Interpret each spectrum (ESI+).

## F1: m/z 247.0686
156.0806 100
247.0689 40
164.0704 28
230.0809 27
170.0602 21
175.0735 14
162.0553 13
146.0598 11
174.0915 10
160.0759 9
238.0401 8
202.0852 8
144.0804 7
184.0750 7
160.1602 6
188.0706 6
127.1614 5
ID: Not annotated. Observed at 1.5 min.

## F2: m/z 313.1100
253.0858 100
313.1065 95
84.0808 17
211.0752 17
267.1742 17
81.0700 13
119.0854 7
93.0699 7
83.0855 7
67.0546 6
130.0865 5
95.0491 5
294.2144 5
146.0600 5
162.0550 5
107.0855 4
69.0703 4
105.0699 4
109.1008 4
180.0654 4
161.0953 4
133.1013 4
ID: Fragments with one fitting formula: 119.0854 C9H11+, 93.0699 C7H9+, 84.0808 C5H10N+, 83.0855 C6H11+, 81.0700 C6H9+, 67.0546 C5H7+. Observed at 3.9 min.

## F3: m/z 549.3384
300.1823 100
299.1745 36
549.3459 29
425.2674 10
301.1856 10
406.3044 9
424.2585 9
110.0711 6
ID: Fragments with one fitting formula: 110.0711 C5H8N3+. Ranked ion formulas (unconfirmed): C27H45N6O6+ 0.09. Observed at 4.3 min.

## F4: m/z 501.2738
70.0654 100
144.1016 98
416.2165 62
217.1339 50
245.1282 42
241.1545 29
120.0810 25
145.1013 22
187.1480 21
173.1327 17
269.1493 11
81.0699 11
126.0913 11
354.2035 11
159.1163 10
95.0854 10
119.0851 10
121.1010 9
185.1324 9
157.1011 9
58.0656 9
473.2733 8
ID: Fragments with one fitting formula: 173.1327 C13H17+, 159.1163 C12H15+, 157.1011 C12H13+, 145.1013 C11H13+, 144.1016 C7H14NO2+, 126.0913 C7H12NO+, 121.1010 C9H13+, 120.0810 C8H10N+, 119.0851 C9H11+, 95.0854 C7H11+, 81.0699 C6H9+, 70.0654 C4H8N+, 58.0656 C3H8N+. Ranked ion formulas (unconfirmed): C23H41N4O6S+ 0.12. Observed at 4.5 min.

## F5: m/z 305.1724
180.1017 100
189.0905 26 C12H13O2+
191.1068 21 C12H15O2+
305.1737 20 precursor
151.0749 18 C9H11O2+
287.1652 16 C18H23O3+ loss of H2O
95.0853 16 C7H11+
203.1068 13 C13H15O2+
259.1691 13 C17H23O2+ loss of CH2O2
93.0698 12 C7H9+
121.1012 12 C9H13+
107.0855 11 C8H11+
109.1011 11 C8H13+
244.1521 10
81.0700 10 C6H9+
119.0855 9 C9H11+
181.1043 9
69.0701 9 C5H9+
83.0856 9 C6H11+
135.0801 8 C9H11O+
177.0911 8 C11H13O2+
133.1015 8 C10H13+
ID: Tentative composition C18H25O4+. Estimated probability 0.76. Observed at 4.5 min.

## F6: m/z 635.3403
202.0836 100 C10H13NNaO2+
315.1673 74
327.1677 38 C17H24N2NaO3+
168.1022 34 C9H14NO2+
148.0732 32 C7H11NNaO+
480.2455 14 C25H35N3NaO5+
180.1025 12 C10H14NO2+
325.1535 8 C19H21N2O3+
203.0866 8
617.3129 7
154.9526 7
439.1763 6 C25H27O7+
57.0276 6
ID: Tentative composition C33H48N4NaO7+. Estimated probability 0.69. Observed at 4.7 min.

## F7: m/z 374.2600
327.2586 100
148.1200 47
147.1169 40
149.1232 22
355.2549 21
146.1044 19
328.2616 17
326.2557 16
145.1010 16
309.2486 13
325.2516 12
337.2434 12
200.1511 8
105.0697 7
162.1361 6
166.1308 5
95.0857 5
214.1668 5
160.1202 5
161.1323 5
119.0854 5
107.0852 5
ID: Fragments with one fitting formula: 147.1169 C11H15+, 145.1010 C11H13+, 105.0697 C8H9+, 95.0857 C7H11+. Observed at 5.5 min.

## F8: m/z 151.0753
151.0752 100 precursor
95.0855 51 C7H11+ loss of C2O2
87.0040 41
123.0805 33 C8H11O+ loss of CO
81.0700 30 C6H9+ loss of C3H2O2
67.0544 27 C5H7+ loss of C4H4O2
128.0192 21
105.0700 18 C8H9+ loss of CH2O2
133.1013 16
109.1010 15
88.0041 14
109.0757 14
95.0490 14 C6H7O+ loss of C3H4O
91.0544 8 C7H7+ loss of C2H4O2
79.0545 8 C6H7+ loss of C3H4O2
100.0241 8
93.0699 7 C7H9+ loss of C2H2O2
113.9635 7
110.0711 7
77.9989 6
81.0335 6 C5H5O+ loss of C4H6O
134.0711 6
ID: Ion formula C9H11O2+; adduct and structure open. This scan alone may not settle the call. Estimated probability 0.98. Observed at 6.6 min.

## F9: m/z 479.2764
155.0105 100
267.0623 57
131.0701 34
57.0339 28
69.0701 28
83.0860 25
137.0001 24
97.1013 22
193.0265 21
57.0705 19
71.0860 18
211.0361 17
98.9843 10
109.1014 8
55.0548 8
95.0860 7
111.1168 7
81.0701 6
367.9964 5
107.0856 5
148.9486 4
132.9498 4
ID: Ranked ion formulas (unconfirmed): C23H44O8P+ 0.65; C28H40NaO5+ 0.09. If right, neutral C23H43O8P, [M+H]+. Under C23H44O8P+: fragments: 267.0623 C9H16O7P+, 211.0361 C6H12O6P+, 193.0265 C6H10O5P+, 155.0105 C3H8O5P+, 137.0001 C3H6O4P+, 131.0701 C6H11O3+, 111.1168 C8H15+, 109.1014 C8H13+, 107.0856 C8H11+, 98.9843 H4O4P+, 97.1013 C7H13+, 95.0860 C7H11+, 83.0860 C6H11+, 81.0701 C6H9+, 71.0860 C5H11+, 69.0701 C5H9+, 57.0705 C4H9+, 57.0339 C3H5O+, 55.0548 C4H7+. Observed at 6.6 min.

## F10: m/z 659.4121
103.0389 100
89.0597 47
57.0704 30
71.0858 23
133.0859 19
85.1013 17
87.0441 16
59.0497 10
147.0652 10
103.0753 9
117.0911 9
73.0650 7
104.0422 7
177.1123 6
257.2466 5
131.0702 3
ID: Fragments with one fitting formula: 147.0652 C6H11O4+, 133.0859 C6H13O3+, 117.0911 C6H13O2+, 103.0753 C5H11O2+, 103.0389 C4H7O3+, 89.0597 C4H9O2+, 87.0441 C4H7O2+, 85.1013 C6H13+, 73.0650 C4H9O+, 71.0858 C5H11+, 59.0497 C3H7O+, 57.0704 C4H9+. Ranked ion formulas (unconfirmed): C31H64O12P+ 0.20; C36H60NaO9+ 0.16; C38H59O9+ 0.09. Observed at 7.1 min.

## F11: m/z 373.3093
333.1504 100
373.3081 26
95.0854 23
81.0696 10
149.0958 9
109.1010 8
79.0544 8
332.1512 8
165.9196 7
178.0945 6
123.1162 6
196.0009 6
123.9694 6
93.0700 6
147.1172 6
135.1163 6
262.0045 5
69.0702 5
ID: Tentative composition C25H41O2+. This ion alone may not settle the call. Much of the strong signal is not assigned to this ion. Observed at 7.5 min.

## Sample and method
Sample origin: Mus musculus
Instrument: Q Exactive
Study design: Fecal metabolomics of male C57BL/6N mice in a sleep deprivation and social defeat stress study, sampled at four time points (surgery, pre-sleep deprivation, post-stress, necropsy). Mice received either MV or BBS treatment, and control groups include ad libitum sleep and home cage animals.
Sample: material: stool; extract: methanol-water (1:1); latitude and longitude as deposited: 42.06 N, 87.67 W; strain: C57BL/6N; treatment: MV; sleep: ad libitum; method: C18 reverse phase, positive mode, Q Exactive; time: surgery
Title: ONR Primary - Stool
